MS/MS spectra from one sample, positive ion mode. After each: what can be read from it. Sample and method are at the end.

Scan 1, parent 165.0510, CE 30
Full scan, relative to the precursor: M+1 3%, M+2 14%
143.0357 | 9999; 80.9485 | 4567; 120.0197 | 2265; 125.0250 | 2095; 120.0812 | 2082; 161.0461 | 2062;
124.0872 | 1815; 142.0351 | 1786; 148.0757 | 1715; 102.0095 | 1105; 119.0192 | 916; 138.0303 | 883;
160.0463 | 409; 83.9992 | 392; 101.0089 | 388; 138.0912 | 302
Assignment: Reads as magnesium adduct ion (MgC6H9N2O2+). A better scan would help confirm this. Estimated probability 0.92. Elutes at 20.7 min.

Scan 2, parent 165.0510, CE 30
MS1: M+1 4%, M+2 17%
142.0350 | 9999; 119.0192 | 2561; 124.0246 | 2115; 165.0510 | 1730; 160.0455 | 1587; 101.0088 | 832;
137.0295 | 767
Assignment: Reads as magnesium adduct ion (MgC6H9N2O2+). Estimated probability 0.94. Elutes at 20.7 min.

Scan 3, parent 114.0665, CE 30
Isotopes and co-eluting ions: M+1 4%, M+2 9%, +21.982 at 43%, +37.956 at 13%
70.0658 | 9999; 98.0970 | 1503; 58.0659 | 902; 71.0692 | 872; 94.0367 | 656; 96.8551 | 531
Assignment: Likely formula C4H7N3O ([M+H]+, ion C4H8N3O+). Elutes at 20.7 min.

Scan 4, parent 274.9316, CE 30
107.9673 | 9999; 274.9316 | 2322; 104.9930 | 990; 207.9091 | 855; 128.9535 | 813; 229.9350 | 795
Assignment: Likely inorganic or metal-containing ion. A better scan would help confirm this. Estimated probability 0.78. Elutes at 20.7 min.

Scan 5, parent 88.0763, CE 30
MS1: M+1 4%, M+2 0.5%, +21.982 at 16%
88.0763 | 9999 = C4H10NO+ (precursor); 70.0659 | 5307 = C4H8N+ (loss of H2O); 71.0498 | 666 = C4H7O+ (loss of NH3); 53.0393 | 599 = C4H5+ (loss of H2O + NH3); 59.0498 | 564 = C3H7O+ (loss of CH3N); 60.0451 | 244 = C2H6NO+ (loss of C2H4);
58.0658 | 204; 71.0860 | 177
Assignment: Likely formula C4H9NO ([M+H]+, ion C4H10NO+). Estimated probability 0.87. Elutes at 20.7 min.
Chance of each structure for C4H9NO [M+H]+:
  3-aminobut-3-en-2-ol, C=C(N)C(C)O: 0.12
  1-aminobut-3-en-1-ol, C=CCC(N)O: 0.04
  2-methylazetidin-2-ol, CC1(O)CCN1: 0.04
  something else: 0.80

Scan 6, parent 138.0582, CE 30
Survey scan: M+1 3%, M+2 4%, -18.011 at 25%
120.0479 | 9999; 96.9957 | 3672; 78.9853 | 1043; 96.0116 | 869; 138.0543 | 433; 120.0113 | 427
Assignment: Precursor loses H2O to 120.0479, C3H9N to 78.9853. Elutes at 20.7 min.

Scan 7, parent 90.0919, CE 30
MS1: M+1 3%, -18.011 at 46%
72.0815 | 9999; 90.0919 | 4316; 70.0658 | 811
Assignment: Precursor loses H2O to 72.0815. Low-mass fragments fit 72.0815 C4H10N+. Elutes at 20.7 min.

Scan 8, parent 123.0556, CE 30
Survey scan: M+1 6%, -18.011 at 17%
123.0556 | 9999 = C6H7N2O+ (precursor); 80.0501 | 2032 = C5H6N+ (loss of HNCO); 96.0449 | 640 = C5H6NO+ (loss of HCN); 106.0292 | 197 = C6H4NO+ (loss of NH3); 78.0345 | 118 = C5H4N+ (loss of CH3NO)
Assignment: Tentatively Nicotinamide, NC(=O)c1cccnc1 (C6H6N2O, [M+H]+). Likely class: Pyridines and derivatives. Estimated probability 0.65. Elutes at 20.7 min.
Chance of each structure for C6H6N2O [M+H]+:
  Nicotinamide, NC(=O)c1cccnc1: 0.65
  something else: 0.35

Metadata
Organism or sample type: Mus musculus
MS platform: Thermo Q Exactive HF-X Orbitrap
Method: HILIC positive mode
Material: Liver
Genotype: wild type
Treatment: fed (control)
Extract: acetonitrile/methanol/water 4/4/2
Sample metadata: chromatography: HILIC; Merck ZIC-HILIC (2.1x100 mm, 3.5 μm)
Title: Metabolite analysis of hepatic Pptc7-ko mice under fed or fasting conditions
